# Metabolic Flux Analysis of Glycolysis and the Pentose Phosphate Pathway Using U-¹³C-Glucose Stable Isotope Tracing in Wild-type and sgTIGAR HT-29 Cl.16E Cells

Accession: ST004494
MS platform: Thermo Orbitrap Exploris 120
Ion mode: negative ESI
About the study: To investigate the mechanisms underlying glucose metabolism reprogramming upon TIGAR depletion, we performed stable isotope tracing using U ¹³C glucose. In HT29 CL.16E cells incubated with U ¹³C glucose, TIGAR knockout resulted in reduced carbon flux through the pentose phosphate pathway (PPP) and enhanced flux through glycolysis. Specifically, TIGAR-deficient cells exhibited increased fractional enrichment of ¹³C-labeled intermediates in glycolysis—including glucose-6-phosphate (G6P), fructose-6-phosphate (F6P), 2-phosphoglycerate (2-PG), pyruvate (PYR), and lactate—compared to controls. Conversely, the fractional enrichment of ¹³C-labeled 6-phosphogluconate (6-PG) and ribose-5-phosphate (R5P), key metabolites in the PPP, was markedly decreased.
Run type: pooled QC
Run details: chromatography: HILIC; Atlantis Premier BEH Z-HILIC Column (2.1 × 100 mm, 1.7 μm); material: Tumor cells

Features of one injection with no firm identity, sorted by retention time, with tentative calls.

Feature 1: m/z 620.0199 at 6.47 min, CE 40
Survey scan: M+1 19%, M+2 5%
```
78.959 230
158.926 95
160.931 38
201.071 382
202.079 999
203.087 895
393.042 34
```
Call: Ion C15H21N5O16P3-, likely [M-H]- of C15H22N5O16P3; structure open. This scan alone may not settle the call. Confidence 0.90.
Peak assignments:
78.959: O3P-

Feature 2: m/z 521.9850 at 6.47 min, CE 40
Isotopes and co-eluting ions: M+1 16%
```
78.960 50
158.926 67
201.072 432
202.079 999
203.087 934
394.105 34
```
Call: Ion formula C10H15N5O14P3-; adduct and structure open.

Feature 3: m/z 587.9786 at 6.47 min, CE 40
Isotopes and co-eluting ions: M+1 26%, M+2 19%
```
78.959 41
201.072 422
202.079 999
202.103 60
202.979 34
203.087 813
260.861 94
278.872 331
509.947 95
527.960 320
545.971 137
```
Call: Reads as inorganic or metal-containing ion. This scan alone may not settle the call. Confidence 0.78.

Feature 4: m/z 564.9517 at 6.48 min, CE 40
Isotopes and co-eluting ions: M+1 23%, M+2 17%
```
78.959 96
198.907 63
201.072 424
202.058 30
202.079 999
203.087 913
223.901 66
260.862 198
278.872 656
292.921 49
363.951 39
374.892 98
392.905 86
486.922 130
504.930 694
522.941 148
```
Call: Reads as inorganic or metal-containing ion. Confidence 0.80.

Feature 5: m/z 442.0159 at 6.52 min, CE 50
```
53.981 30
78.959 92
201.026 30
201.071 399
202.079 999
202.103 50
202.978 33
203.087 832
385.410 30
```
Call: Likely copper adduct ion: CuC14H19O12-. Confidence 0.54.

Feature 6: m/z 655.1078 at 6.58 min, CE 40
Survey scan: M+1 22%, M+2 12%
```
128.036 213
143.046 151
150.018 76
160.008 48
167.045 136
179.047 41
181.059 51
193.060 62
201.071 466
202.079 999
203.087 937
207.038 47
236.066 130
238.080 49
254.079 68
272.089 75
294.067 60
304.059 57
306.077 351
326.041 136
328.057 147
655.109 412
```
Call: Low-mass fragments fit 143.046 C5H7N2O3-, 128.036 C5H6NO3-.

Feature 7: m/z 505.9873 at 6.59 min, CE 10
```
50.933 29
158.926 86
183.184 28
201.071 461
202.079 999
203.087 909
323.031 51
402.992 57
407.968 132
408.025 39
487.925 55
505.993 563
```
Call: Likely copper adduct ion: CuC13H18N3O12Cl-. Confidence 0.57. The spectrum may be mixed.

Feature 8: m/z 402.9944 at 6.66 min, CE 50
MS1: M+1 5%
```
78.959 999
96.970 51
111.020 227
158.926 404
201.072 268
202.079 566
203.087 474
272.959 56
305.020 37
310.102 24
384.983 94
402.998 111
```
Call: [M-H]- of C9H14N2O12P2, probably Uridine 5'-diphosphate, O=c1ccn(C2OC(COP(=O)(O)OP(=O)(O)O)C(O)C2O)c(=O)[nH]1.

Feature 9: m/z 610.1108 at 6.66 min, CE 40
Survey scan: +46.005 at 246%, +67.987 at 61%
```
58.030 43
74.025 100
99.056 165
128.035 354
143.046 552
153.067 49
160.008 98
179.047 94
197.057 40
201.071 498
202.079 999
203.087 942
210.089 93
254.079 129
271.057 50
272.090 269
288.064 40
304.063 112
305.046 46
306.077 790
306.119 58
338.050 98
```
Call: Low-mass fragments fit 143.046 C5H7N2O3-, 128.035 C5H6NO3-, 99.056 C4H7N2O-, 74.025 C2H4NO2-.

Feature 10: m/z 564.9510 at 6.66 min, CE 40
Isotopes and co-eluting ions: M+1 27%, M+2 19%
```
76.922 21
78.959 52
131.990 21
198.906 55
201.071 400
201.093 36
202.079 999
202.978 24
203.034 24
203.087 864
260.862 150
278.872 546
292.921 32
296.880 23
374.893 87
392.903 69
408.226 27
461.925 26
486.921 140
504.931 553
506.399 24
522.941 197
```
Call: Reads as inorganic or metal-containing ion. Confidence 0.80.

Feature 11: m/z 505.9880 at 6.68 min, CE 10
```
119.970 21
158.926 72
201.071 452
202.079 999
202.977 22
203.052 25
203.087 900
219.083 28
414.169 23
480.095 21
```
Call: Likely copper adduct ion: CuC13H18N3O12Cl-. Confidence 0.57.

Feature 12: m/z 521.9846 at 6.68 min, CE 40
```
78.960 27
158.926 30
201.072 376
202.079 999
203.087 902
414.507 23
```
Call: Ion formula C10H15N5O14P3-; adduct and structure open.

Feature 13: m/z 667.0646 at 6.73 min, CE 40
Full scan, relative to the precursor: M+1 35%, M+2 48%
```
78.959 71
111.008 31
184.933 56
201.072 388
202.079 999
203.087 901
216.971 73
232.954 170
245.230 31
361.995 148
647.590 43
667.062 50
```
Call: Reads as inorganic or metal-containing ion. This scan alone may not settle the call. Confidence 0.78.

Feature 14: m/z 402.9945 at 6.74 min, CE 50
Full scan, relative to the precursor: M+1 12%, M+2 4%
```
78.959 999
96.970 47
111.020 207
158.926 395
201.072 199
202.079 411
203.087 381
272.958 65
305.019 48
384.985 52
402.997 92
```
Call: [M-H]- of C9H14N2O12P2, probably Uridine 5'-diphosphate, O=c1ccn(C2OC(COP(=O)(O)OP(=O)(O)O)C(O)C2O)c(=O)[nH]1.

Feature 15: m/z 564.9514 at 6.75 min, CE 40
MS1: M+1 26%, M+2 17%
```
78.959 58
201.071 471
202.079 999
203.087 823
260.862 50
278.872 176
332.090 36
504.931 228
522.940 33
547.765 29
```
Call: Reads as inorganic or metal-containing ion. Confidence 0.80.

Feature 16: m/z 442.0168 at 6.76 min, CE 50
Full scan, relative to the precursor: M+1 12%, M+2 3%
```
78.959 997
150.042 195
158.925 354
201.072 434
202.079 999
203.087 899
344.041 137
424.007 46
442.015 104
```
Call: Tentative formulas, best first: C16H13NO12P- 0.15. Precursor loses H3PO4 to 344.041.

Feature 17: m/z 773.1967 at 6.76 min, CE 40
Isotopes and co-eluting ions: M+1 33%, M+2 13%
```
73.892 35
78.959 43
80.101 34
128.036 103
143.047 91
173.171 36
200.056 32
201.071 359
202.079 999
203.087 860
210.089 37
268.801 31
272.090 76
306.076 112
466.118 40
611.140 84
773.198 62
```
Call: Low-mass fragments fit 143.047 C5H7N2O3-, 128.036 C5H6NO3-.

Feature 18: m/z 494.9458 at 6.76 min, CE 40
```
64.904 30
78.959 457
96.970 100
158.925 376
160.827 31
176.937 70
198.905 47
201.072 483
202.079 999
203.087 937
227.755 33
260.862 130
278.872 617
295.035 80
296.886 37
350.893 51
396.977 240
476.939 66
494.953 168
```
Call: Reads as inorganic or metal-containing ion. Confidence 0.80. The spectrum may be mixed.

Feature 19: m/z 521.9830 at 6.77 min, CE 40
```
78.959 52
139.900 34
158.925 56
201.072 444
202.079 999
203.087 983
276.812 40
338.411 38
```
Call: Ion formula C10H15N5O14P3-; adduct and structure open.

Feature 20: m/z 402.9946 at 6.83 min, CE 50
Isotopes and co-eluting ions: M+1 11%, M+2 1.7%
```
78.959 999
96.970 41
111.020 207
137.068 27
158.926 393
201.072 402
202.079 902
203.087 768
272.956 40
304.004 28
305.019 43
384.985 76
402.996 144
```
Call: [M-H]- of C9H14N2O12P2, probably Uridine 5'-diphosphate, O=c1ccn(C2OC(COP(=O)(O)OP(=O)(O)O)C(O)C2O)c(=O)[nH]1. Some main peaks are unassigned, so the spectrum may be mixed.

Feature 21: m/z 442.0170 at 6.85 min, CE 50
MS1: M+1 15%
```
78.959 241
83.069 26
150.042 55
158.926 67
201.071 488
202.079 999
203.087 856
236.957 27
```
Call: Likely copper adduct ion: CuC14H19O12-. Confidence 0.54.

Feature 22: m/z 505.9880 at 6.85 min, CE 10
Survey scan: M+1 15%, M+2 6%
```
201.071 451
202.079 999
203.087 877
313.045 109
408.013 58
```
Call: Likely copper adduct ion: CuC13H18N3O12Cl-. Confidence 0.57.
